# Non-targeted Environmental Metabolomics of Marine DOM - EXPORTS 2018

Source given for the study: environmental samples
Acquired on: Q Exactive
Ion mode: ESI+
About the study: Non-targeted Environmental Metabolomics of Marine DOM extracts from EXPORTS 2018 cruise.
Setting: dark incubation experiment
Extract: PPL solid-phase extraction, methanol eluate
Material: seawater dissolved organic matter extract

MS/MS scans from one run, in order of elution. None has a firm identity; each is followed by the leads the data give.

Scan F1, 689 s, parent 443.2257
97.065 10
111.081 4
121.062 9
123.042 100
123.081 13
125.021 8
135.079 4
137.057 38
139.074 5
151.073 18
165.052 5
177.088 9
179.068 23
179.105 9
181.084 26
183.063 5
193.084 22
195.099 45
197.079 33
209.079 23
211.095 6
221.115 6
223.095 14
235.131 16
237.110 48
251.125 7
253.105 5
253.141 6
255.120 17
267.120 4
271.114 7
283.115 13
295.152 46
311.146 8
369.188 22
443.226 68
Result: C20H36NaO9+; most likely C20H36O9 as [M+Na]+. No structure assigned.
Peak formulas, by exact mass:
  m/z 97.065 C6H9O+
  m/z 111.081 C7H11O+
  m/z 121.062 C6H10NaO+
  m/z 123.042 C5H8NaO2+
  m/z 125.021 C4H6NaO3+
  m/z 137.057 C6H10NaO2+
  m/z 151.073 C7H12NaO2+
  m/z 165.052 C7H10NaO3+
  m/z 177.088 C9H14NaO2+
  m/z 179.068 C8H12NaO3+
  m/z 179.105 C9H16NaO2+
  m/z 181.084 C8H14NaO3+
  m/z 183.063 C7H12NaO4+
  m/z 193.084 C9H14NaO3+
  m/z 195.099 C9H16NaO3+
  m/z 197.079 C8H14NaO4+
  m/z 209.079 C9H14NaO4+
  m/z 211.095 C9H16NaO4+
  m/z 221.115 C11H18NaO3+
  m/z 223.095 C10H16NaO4+
  m/z 235.131 C12H20NaO3+
  m/z 237.110 C11H18NaO4+
  m/z 251.125 C12H20NaO4+
  m/z 253.105 C11H18NaO5+
  m/z 253.141 C12H22NaO4+
  m/z 255.120 C11H20NaO5+
  m/z 267.120 C12H20NaO5+
  m/z 283.115 C12H20NaO6+
  m/z 295.152 C14H24NaO5+
  m/z 311.146 C14H24NaO6+
  m/z 369.188 C17H30NaO7+ (C3H6O2 lost)
  m/z 443.226 precursor

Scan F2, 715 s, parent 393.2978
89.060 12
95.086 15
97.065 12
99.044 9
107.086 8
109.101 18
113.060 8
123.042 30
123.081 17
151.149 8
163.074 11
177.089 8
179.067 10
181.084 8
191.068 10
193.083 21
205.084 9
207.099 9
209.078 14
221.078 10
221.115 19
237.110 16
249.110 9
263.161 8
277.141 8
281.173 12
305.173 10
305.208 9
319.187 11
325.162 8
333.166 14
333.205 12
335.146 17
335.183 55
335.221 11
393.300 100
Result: Low-mass fragments fit 113.060 C6H9O2+, 109.101 C8H13+, 107.086 C8H11+, 99.044 C5H7O2+, 97.065 C6H9O+, 95.086 C7H11+, 89.060 C4H9O2+. Often a marker: 89.060 (polyethylene glycol unit); isomers are possible. No confident formula. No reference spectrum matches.

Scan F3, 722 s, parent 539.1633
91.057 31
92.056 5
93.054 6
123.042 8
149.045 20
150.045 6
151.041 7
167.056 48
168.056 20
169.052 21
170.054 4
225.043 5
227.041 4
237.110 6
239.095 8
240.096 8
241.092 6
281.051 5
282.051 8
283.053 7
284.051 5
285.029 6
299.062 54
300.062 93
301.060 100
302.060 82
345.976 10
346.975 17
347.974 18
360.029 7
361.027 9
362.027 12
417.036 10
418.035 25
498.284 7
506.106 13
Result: Low-mass fragments fit 168.056 C10H6N3+, 149.045 C5H9O5+, 93.054 C3H9O3+. No confident formula. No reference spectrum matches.

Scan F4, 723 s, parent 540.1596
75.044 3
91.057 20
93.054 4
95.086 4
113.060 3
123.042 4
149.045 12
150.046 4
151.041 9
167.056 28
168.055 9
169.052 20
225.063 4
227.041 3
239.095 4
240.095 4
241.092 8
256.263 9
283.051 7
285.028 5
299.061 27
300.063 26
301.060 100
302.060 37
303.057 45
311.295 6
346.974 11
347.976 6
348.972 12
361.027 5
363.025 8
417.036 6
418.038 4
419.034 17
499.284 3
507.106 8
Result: Low-mass fragments fit 168.055 C10H6N3+, 149.045 C5H9O5+. No confident formula. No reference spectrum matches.

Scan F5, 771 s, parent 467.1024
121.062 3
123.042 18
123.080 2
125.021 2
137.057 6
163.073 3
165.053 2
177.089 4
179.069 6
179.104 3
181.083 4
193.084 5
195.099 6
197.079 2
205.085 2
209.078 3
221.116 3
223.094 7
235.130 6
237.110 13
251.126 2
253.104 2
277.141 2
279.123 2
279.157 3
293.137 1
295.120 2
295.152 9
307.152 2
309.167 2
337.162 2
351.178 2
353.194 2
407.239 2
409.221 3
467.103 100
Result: No confident formula. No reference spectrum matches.

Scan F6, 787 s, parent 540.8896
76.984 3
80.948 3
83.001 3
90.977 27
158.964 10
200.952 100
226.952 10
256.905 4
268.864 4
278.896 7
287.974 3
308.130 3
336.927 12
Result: Reads as inorganic or metal-containing ion.

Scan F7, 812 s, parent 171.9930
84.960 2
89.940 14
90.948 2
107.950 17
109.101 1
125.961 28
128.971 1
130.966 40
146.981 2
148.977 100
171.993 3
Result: Reads as inorganic or metal-containing ion.
